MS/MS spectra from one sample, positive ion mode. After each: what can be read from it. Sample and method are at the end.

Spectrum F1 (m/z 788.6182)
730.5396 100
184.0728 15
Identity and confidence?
Tentatively the lipid PC 36:1 (C44H86NO8P, [M+H]+). RT = 5.5 min.
Peak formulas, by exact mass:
- 184.0728 C5H15NO4P+
- 730.5396 C40H77NO8P+ (C4H10 lost)

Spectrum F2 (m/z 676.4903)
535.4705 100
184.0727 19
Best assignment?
Composition C36H71NO8P+; not identified further. Likely class: Glycerophospholipids. This scan alone may not settle the call. RT = 5.8 min.
Peak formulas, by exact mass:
- 184.0727 C5H15NO4P+
- 535.4705 C34H63O4+

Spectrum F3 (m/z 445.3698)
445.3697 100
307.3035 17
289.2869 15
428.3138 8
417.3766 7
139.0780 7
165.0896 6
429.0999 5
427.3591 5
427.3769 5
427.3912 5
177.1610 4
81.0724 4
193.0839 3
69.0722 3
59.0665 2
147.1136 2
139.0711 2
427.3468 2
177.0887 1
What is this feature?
Tentative composition C29H49O3+. This scan alone may not settle the call. RT = 5.1 min

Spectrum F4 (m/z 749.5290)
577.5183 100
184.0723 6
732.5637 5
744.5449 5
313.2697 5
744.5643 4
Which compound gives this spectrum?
Likely formula C40H77O10P ([M+H]+, ion C40H78O10P+). Likely class: Glycerophospholipids. This scan alone may not settle the call. RT = 6.0 min.
Peak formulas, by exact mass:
- 577.5183 C37H69O4+

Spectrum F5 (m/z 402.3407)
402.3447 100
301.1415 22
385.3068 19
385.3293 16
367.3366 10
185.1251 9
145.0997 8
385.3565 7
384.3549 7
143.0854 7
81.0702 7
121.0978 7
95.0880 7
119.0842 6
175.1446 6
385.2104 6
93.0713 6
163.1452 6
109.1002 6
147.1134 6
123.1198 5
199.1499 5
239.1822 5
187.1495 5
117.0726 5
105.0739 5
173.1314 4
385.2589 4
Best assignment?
Fragments with one fitting formula: 143.0854 C11H11+, 81.0702 C6H9+. Formula: undetermined. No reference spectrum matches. RT = 5.0 min

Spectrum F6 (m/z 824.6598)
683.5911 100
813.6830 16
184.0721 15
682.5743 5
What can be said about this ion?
Likely formula C48H90NO7P ([M+H]+, ion C48H91NO7P+). RT = 7.6 min.
Peak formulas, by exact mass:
- 184.0721 C5H15NO4P+
- 682.5743 C37H81NO7P+

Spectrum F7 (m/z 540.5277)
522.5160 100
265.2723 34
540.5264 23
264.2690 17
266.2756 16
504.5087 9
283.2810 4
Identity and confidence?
Tentative composition C34H68NO3+. The selected precursor is its M+2 isotope peak. RT = 6.9 min

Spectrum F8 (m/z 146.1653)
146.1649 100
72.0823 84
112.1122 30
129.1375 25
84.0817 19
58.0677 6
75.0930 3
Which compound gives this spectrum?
Tentative composition C7H20N3+. The call may need more than this one scan. Some main peaks are unassigned, so the spectrum may be mixed. RT = 4.6 min

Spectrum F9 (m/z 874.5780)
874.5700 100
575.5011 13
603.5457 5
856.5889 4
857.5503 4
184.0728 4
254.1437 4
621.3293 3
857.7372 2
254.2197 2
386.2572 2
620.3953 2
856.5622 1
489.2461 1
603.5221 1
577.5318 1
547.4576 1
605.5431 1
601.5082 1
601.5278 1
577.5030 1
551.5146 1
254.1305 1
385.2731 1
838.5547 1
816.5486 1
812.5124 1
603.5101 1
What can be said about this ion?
Precursor loses NH3 to 857.5503, H2O to 856.5622. Formula: undetermined. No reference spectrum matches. RT = 4.7 min

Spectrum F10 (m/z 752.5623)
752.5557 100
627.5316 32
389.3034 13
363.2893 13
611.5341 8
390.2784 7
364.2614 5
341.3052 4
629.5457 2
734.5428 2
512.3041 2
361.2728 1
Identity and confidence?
Formula: undetermined. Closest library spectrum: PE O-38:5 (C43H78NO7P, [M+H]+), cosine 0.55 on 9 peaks; too weak to name it. RT = 7.1 min

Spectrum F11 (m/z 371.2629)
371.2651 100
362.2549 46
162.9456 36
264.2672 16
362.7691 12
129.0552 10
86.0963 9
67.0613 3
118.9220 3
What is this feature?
Fragments with one fitting formula: 129.0552 C6H9O3+, 86.0963 C5H12N+. Formula: undetermined. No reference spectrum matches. RT = 5.8 min

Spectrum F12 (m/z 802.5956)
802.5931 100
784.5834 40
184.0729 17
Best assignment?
Likely the lipid PC 36:2;O (C44H84NO9P, [M+H]+). This scan alone may not settle the call. RT = 4.8 min.
Peak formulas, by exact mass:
- 184.0729 C5H15NO4P+
- 784.5834 C44H83NO8P+ (H2O lost)
- 802.5931 precursor

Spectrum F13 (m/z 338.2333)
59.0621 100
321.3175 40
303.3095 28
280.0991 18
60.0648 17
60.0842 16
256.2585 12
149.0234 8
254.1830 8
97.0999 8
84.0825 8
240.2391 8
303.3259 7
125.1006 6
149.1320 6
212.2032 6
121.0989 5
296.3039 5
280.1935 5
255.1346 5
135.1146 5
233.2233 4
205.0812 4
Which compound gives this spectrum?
Tentative composition C19H32NO4+. The call may need more than this one scan. RT = 5.0 min

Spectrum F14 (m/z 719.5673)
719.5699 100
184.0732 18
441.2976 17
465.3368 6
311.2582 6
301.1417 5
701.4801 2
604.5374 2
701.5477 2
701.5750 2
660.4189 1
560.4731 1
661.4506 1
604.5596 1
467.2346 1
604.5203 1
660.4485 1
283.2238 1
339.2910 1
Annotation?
Likely formula C39H79N2O7P ([M+H]+, ion C39H80N2O7P+). This scan alone may not settle the call. RT = 4.6 min.
Peak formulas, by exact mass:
- 184.0732 C5H15NO4P+
- 311.2582 C19H35O3+
- 441.2976 C21H46O7P+
- 719.5699 precursor

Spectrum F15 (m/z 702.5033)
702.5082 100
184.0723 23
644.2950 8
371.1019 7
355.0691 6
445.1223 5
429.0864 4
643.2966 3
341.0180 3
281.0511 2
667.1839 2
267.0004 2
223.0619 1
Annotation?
Likely formula C38H72NO8P ([M+H]+, ion C38H73NO8P+). RT = 4.8 min

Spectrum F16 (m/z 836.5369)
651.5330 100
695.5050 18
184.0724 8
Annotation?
Tentative composition C46H79NO10P+. RT = 5.7 min

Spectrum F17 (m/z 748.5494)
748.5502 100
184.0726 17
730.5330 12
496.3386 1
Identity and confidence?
Tentative composition C40H79NO9P+. Likely class: Glycerophospholipids. RT = 4.7 min.
Peak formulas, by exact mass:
- 184.0726 C5H15NO4P+
- 496.3386 C24H51NO7P+
- 730.5330 C40H77NO8P+ (H2O lost)
- 748.5502 precursor

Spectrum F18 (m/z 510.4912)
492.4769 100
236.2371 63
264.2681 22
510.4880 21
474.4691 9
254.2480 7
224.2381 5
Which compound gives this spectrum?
Tentatively the lipid Cer 32:1;O2 (C32H63NO3, [M+H]+). RT = 6.2 min.
Peak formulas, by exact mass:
- 224.2381 C15H30N+
- 236.2371 C16H30N+
- 254.2480 C16H32NO+
- 264.2681 C18H34N+
- 474.4691 C32H60NO+ (2 H2O lost)
- 492.4769 C32H62NO2+ (H2O lost)
- 510.4880 precursor

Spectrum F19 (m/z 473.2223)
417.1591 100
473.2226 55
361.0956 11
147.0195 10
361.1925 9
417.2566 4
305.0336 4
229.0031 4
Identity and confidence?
Precursor loses C4H8 to 417.1591. Candidate ion formulas, none certain: C23H39O6P2+ (score 0.33, explains 95%). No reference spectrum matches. RT = 4.6 min

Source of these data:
Species: Homo sapiens
Study design: Lipidomics of HuH-7_Lok liver cell lines with stable overexpression or shRNA knockdown of NAFLD-associated genes such as PNPLA3, GCKR, PPP1R3B and TM6SF2. All cells were loaded with oleate-BSA before collection. The design compares modified lines with vector or non-targeting controls.
Strain: HuH-7_Lok
Genotype: PNPLA3 knockdown (shRNA)
Material: HuH-7_Lok liver cell line cells
Treatment: BSA-oleate
Medium: delipidated serum DMEM
Dose: 200 µM oleate for 24 h
Project: Metabolomics Workbench ST000679 - GNPS - Functional genomics study on Non Alcoholic fatty liver disease (NAFLD) - part II
MassIVE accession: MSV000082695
